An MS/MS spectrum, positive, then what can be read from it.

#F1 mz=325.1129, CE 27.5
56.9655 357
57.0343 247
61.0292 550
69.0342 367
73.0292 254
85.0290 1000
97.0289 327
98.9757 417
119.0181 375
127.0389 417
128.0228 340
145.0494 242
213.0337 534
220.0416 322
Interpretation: The ion is C12H21O10+.

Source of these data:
Organism listed for the study: Kadsura longipedunculata
Instrument: Q Exactive
Title: Reference metabolome of Kadsura longipedunculata, several tissues, redundant spectra removed
